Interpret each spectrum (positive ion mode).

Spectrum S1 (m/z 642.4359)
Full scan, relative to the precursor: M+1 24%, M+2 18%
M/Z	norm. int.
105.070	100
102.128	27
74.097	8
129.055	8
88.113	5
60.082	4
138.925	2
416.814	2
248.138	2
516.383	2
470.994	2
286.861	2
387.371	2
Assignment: Formula candidates: C38H60NO7+ (79% of fragment height). Top candidate: [M+H]+ of C38H59NO7. If C38H60NO7+: main product ions: 129.055 C6H9O3+, 105.070 C8H9+, 102.128 C6H16N+, 88.113 C5H14N+, 74.097 C4H12N+. RT 13.9 min. CE 30.

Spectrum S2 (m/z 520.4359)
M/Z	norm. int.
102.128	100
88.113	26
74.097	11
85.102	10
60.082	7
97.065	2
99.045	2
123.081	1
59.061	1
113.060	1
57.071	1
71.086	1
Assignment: Formula candidates: C32H58NO4+ (97% of fragment height). If C32H58NO4+: peaks explained: 102.128 C6H16N+, 88.113 C5H14N+, 85.102 C6H13+, 74.097 C4H12N+, 60.082 C3H10N+. The spectrum may be mixed. RT 14.0 min. CE 30.

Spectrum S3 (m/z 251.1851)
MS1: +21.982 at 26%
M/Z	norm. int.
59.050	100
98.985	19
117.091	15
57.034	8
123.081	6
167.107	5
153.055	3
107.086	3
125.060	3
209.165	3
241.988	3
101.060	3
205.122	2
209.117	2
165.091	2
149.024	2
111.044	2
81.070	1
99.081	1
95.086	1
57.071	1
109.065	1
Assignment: Tentatively Tetrapropylene glycol, CC(O)COC(C)COC(C)COC(C)CO or a related isomer (C12H26O5, [M+H]+). Estimated probability 0.51. RT 14.1 min. CE 30.
Structure candidates for C12H26O5 [M+H]+, most likely first: Tetrapropylene glycol, CC(O)COC(C)COC(C)COC(C)CO 0.32 | CC(O)COCC(C)OC(C)COCC(C)O 0.07 | 1-[2-[2-(2-hydroxypropoxy)propoxy]propoxy]propan-2-ol, CC(O)COCC(C)OCC(C)OCC(C)O 0.06 | 3-[3-[3-(3-hydroxypropoxy)propoxy]propoxy]propan-1-ol, OCCCOCCCOCCCOCCCO 0.04 | other 0.51
Peak formulas, by exact mass: 167.107 = C10H15O2+ (loss of C2H12O3) | 123.081 = C8H11O+ | 117.091 = C6H13O2+ | 59.050 = C3H7O+ | 57.034 = C3H5O+

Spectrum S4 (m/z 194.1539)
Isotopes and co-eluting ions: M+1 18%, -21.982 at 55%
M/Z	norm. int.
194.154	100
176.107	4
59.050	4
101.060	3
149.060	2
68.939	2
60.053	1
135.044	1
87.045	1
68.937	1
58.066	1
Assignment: Tentative composition C12H20NO+. RT 14.1 min. CE 30.

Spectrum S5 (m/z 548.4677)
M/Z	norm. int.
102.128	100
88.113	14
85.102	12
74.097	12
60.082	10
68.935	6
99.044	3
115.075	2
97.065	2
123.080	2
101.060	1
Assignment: Formula candidates: C34H62NO4+ (93% of fragment height). Low-mass fragments fit 102.128 C6H16N+, 88.113 C5H14N+, 85.102 C6H13+, 74.097 C4H12N+, 60.082 C3H10N+. The spectrum may be mixed. RT 14.1 min. CE 30.

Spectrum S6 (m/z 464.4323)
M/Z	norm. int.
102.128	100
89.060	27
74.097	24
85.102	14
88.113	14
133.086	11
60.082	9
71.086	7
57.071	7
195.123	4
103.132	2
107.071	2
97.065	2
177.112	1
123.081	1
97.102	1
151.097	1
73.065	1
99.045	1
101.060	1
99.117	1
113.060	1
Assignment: Low-mass fragments fit 133.086 C6H13O3+, 102.128 C6H16N+, 89.060 C4H9O2+, 88.113 C5H14N+, 85.102 C6H13+, 74.097 C4H12N+, 71.086 C5H11+. The spectrum may be mixed. RT 14.1 min. CE 30.

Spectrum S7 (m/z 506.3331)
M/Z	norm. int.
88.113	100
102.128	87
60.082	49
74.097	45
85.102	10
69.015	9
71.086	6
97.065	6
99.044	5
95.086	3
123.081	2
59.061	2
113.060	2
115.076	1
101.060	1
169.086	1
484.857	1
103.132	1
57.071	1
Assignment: Formula candidates: C25H48NO9+ (89% of fragment height). If C25H48NO9+: peaks explained: 99.044 C5H7O2+, 97.065 C6H9O+, 85.102 C6H13+, 71.086 C5H11+. The spectrum may be mixed. RT 14.2 min. CE 30.

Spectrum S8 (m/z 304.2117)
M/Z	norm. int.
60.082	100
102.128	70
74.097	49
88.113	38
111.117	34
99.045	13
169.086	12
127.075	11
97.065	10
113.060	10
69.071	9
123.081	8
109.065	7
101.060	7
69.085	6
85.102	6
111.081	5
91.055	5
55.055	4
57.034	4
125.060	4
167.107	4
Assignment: Tentative composition C15H30NO5+. This spectrum alone may not be enough to confirm it. Estimated probability 0.76. The spectrum may be mixed. RT 14.4 min. CE 30.
Peak formulas, by exact mass: 167.107 = C10H15O2+ | 127.075 = C7H11O2+ | 125.060 = C7H9O2+ | 123.081 = C8H11O+ | 113.060 = C6H9O2+ | 111.117 = C8H15+ | 111.081 = C7H11O+ | 109.065 = C7H9O+ | 101.060 = C5H9O2+ | 99.045 = C5H7O2+ | 97.065 = C6H9O+ | 91.055 = C7H7+ | 85.102 = C6H13+ | 69.071 = C5H9+ | 57.034 = C3H5O+ | 55.055 = C4H7+

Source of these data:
Organism: Homo sapiens
Instrument: Thermo Q Exactive Orbitrap
Material: pancreatic cancer cells
Extract: methanol/MTBE/water lipid extraction (upper MTBE phase)
Strain: MiaPaCa-2
Run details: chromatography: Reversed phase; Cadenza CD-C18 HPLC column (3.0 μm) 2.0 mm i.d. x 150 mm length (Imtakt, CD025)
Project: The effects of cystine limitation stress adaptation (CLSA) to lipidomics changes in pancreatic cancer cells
